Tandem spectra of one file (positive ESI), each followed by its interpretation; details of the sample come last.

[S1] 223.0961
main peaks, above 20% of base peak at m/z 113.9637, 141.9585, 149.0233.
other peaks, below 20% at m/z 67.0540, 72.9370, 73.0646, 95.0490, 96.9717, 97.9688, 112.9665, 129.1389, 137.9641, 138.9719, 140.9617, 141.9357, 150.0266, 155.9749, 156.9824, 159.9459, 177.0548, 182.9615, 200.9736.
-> [M+H]+ of C12H14O4; best candidate, uncertain: Diethyl phthalate, CCOC(=O)c1ccccc1C(=O)OCC. Likely class: Benzene and substituted derivatives. Confidence 0.62. Eluted at 620 s.
Possible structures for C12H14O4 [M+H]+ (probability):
- Diethyl phthalate, CCOC(=O)c1ccccc1C(=O)OCC: 62%
- none of these: 38%
Fragment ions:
- 177.0548: C10H9O3+
- 149.0233: C8H5O3+
- 73.0646: C4H9O+

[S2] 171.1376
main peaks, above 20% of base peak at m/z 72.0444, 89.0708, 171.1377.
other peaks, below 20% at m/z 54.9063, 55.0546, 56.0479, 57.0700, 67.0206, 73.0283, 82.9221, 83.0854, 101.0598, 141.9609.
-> Likely formula C10H18O2 ([M+H]+, ion C10H19O2+). Eluted at 623 s.

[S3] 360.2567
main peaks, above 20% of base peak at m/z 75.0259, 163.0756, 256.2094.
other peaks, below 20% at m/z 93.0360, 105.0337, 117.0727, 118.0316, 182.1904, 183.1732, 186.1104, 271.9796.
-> Tentative composition C19H38NO3S+. This scan alone may not settle the call. Confidence 0.64. Eluted at 611 s.
Fragment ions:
- 256.2094: C15H30NS+
- 183.1732: C12H23O+
- 182.1904: C12H24N+
- 163.0756: C10H11O2+
- 118.0316: C4H8NOS+
- 117.0727: C6H13S+
- 105.0337: C7H5O+
- 93.0360: C3H9OS+
- 75.0259: C3H7S+

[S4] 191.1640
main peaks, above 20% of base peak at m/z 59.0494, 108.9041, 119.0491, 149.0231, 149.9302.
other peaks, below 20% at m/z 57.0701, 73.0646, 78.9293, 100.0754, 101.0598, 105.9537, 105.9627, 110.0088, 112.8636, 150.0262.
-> Composition C10H23O3+; not identified further. This scan alone may not settle the call. Much of the strong signal is not assigned to this ion. Eluted at 611 s.

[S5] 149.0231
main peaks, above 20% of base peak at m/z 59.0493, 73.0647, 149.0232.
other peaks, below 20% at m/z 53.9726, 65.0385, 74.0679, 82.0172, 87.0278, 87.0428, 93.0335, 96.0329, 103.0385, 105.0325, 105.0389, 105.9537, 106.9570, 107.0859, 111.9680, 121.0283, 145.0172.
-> Composition C8H5O3+; not identified further. Possibly formed in the source. Eluted at 620 s.

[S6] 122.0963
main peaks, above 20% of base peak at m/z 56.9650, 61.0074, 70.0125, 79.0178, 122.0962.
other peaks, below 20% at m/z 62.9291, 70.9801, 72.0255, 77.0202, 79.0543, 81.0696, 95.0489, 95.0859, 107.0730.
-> Tentative composition C8H12N+. This ion alone may not settle the call. Eluted at 628 s.

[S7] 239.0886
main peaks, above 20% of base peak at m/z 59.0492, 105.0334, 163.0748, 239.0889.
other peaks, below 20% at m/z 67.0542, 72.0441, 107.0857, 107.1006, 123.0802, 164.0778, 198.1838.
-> [M+Na]+ of C10H16O5; best candidate, uncertain: Lactone G (AA-DEG), O=C1CCCCC(=O)OCCOCCO1. This ion alone may not settle the call. Confidence 0.58. Eluted at 629 s.
Fragment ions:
- 239.0889: C10H16NaO5+ (precursor)
- 163.0748: C10H11O2+
- 123.0802: C8H11O+
- 107.0857: C8H11+
- 105.0334: C7H5O+
- 67.0542: C5H7+
- 59.0492: C3H7O+

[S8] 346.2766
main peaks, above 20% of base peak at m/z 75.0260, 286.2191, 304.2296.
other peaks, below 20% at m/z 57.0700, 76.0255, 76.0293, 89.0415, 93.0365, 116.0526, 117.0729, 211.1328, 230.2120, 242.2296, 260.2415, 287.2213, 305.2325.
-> Tentative composition C19H40NO2S+. This ion alone may not settle the call. Confidence 0.65. Eluted at 616 s.
Fragment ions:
- 304.2296: C16H34NO2S+
- 286.2191: C16H32NOS+
- 230.2120: C13H28NO2+
- 117.0729: C6H13S+
- 93.0365: C3H9OS+
- 89.0415: C4H9S+
- 75.0260: C3H7S+

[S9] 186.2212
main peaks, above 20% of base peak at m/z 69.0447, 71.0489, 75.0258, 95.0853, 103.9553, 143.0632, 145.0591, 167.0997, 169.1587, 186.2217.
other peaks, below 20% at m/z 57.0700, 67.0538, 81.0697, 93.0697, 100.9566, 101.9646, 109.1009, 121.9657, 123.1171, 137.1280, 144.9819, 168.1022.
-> Tentative composition C12H28N+. This scan alone may not settle the call. Much of the strong signal is not assigned to this ion. Eluted at 619 s.

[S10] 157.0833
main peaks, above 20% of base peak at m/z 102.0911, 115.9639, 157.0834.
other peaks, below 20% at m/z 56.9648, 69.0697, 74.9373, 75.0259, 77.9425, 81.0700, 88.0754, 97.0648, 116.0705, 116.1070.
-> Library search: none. No confident formula. Small ions: 116.0705 C5H10NO2+, 88.0754 C4H10NO+. Eluted at 623 s.

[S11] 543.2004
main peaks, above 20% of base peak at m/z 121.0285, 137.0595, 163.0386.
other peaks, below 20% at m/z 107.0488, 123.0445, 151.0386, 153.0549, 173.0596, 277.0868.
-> Tentative composition C32H31O8+. Confidence 0.68. Eluted at 613 s.
Possible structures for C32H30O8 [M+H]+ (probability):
- COc1ccc(C2COc3cc(O)ccc3C2c2cc(C3COc4cc(O)ccc4C3)c(O)cc2OC)c(O)c1: 12%
- none of these: 88%
Fragment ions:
- 163.0386: C9H7O3+
- 153.0549: C8H9O3+
- 137.0595: C8H9O2+
- 121.0285: C7H5O2+
- 107.0488: C7H7O+

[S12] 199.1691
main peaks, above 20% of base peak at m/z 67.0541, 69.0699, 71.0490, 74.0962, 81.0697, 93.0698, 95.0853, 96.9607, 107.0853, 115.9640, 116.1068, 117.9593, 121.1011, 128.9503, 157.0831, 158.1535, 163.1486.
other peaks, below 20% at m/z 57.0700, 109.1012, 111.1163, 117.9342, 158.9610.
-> Likely formula C12H22O2 ([M+H]+, ion C12H23O2+). Much of the strong signal is not assigned to this ion. Eluted at 627 s.

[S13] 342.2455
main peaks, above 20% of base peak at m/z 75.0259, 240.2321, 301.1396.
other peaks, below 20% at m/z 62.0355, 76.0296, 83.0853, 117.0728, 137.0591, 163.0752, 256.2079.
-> Tentative composition C19H36NO2S+. This ion alone may not settle the call. Confidence 0.58. Eluted at 613 s.
Fragment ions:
- 240.2321: C15H30NO+
- 163.0752: C10H11O2+
- 137.0591: C8H9O2+
- 117.0728: C6H13S+
- 75.0259: C3H7S+

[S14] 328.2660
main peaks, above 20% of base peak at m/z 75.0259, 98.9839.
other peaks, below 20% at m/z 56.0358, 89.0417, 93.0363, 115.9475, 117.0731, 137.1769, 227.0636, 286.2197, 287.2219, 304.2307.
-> Tentative composition C19H38NOS+. This scan alone may not settle the call. Confidence 0.76. Eluted at 621 s.
Fragment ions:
- 286.2197: C16H32NOS+
- 117.0731: C6H13S+
- 93.0363: C3H9OS+
- 75.0259: C3H7S+

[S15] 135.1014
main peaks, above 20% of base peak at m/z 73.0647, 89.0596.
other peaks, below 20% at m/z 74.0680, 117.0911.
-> Likely 2-(2-Ethoxyethoxy)ethanol, CCOCCOCCO (C6H14O3, [M+H]+). Likely class: Organooxygen compounds. Confidence 0.80. Eluted at 619 s.
Possible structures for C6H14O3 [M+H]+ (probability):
- 2-(2-Ethoxyethoxy)ethanol, CCOCCOCCO: 80%
- none of these: 20%
Fragment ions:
- 89.0596: C4H9O2+
- 73.0647: C4H9O+

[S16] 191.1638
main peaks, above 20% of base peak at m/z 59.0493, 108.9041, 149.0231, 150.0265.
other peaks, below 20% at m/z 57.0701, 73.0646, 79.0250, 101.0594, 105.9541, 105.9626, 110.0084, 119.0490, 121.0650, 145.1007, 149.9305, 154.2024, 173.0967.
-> Likely formula C10H22O3 ([M+H]+, ion C10H23O3+). Much of the strong signal is not assigned to this ion. Eluted at 621 s.

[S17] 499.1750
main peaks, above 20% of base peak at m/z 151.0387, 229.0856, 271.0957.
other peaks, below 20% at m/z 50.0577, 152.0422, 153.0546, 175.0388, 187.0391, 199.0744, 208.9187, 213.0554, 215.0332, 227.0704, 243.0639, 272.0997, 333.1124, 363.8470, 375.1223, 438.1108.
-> Tentative composition C30H27O7+. Confidence 0.80. Eluted at 622 s.
Fragment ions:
- 375.1223: C23H19O5+
- 271.0957: C16H15O4+
- 229.0856: C14H13O3+
- 151.0387: C8H7O3+

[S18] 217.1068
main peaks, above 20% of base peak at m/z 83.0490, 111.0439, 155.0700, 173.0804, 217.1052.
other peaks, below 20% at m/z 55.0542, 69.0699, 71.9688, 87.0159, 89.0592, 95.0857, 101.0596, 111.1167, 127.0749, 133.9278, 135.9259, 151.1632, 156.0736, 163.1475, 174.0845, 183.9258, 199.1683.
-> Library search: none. Ranked ion formulas (unconfirmed): C10H17O5+ 0.72. The first would be C10H16O5 as [M+H]+. Under C10H17O5+: fragment formulas: 173.0804 C8H13O4+, 155.0700 C8H11O3+, 111.0439 C6H7O2+, 101.0596 C5H9O2+, 95.0857 C7H11+, 83.0490 C5H7O+, 69.0699 C5H9+. Eluted at 627 s.

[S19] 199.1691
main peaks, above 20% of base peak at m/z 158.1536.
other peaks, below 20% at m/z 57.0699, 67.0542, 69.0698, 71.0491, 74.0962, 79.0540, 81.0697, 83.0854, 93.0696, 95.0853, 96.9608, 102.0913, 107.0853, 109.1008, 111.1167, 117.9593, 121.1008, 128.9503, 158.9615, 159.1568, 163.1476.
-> Likely formula C12H22O2 ([M+H]+, ion C12H23O2+). Much of the strong signal is not assigned to this ion. Eluted at 617 s.

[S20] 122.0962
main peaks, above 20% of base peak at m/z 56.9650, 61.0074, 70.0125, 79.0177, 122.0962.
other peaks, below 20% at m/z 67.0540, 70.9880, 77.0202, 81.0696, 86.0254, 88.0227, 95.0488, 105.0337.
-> Tentative composition C8H12N+. This ion alone may not settle the call. Much of the strong signal is not assigned to this ion. Eluted at 618 s.

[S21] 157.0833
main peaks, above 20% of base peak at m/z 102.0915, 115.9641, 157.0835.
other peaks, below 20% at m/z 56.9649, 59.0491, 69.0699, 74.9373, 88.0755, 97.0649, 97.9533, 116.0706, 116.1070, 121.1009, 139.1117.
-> Tentative composition C6H14NaO3+. Eluted at 612 s.

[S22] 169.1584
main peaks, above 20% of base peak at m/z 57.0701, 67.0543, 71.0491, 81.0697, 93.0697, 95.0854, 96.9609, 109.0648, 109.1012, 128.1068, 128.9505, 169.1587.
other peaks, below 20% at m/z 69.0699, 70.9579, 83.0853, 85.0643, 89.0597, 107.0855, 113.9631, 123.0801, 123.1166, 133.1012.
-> Likely formula C11H20O ([M+H]+, ion C11H21O+). Confidence 0.81. Eluted at 612 s.
Possible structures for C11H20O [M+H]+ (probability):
- 4,8-Dimethylnona-3,7-dien-2-ol, CC(C)=CCCC(C)=CC(C)O: 6%
- 2-Methylisoborneol, CC1(O)CC2CCC1(C)C2(C)C: 4%
- none of these: 90%
Fragment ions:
- 169.1587: C11H21O+ (precursor)
- 123.1166: C9H15+
- 109.1012: C8H13+
- 107.0855: C8H11+
- 95.0854: C7H11+
- 85.0643: C5H9O+
- 83.0853: C6H11+
- 81.0697: C6H9+
- 71.0491: C4H7O+
- 69.0699: C5H9+
- 67.0543: C5H7+
- 57.0701: C4H9+

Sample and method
Listed for the study as a whole: Aspergillaceae sp., Meruliaceae sp.
Mass spectrometer: Q Exactive Plus
Extract: ethanol swab extract
Material: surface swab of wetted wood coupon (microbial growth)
Method: reverse phase LC-MS/MS, Q Exactive Plus
Title: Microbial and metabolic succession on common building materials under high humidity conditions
